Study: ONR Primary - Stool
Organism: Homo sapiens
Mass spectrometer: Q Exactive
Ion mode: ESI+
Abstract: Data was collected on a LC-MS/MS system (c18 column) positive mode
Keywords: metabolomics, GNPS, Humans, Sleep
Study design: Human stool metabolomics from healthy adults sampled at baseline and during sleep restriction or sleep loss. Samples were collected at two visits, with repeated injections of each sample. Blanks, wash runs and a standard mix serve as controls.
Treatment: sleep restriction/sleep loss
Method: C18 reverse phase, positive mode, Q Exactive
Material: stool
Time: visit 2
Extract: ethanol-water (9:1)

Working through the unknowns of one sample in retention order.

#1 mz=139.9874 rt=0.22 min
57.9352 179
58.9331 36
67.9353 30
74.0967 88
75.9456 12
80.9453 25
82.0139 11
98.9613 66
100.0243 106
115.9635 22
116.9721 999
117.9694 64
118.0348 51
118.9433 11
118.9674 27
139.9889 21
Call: Likely inorganic or metal-containing ion. Confidence 0.80.

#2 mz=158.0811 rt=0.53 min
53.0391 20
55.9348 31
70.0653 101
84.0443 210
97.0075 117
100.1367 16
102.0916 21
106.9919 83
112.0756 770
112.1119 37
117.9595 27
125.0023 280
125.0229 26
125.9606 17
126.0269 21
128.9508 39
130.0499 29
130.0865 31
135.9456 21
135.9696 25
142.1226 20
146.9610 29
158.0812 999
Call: C7H12NO3+; most likely C7H11NO3 as [M+H]+. No structure assigned. Confidence 0.77.
Annotated peaks: m/z 70.0653 C4H8N+ (C3H4O3 lost) | m/z 84.0443 C4H6NO+ (C3H6O2 lost) | m/z 112.0756 C6H10NO+ (CH2O2 lost) | m/z 158.0812 C7H12NO3+ (precursor)

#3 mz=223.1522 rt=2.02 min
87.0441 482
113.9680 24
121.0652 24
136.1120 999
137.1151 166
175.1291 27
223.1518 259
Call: The ion is C13H20NO2+. The selected precursor is its M+1 isotope peak. Confidence 0.96.
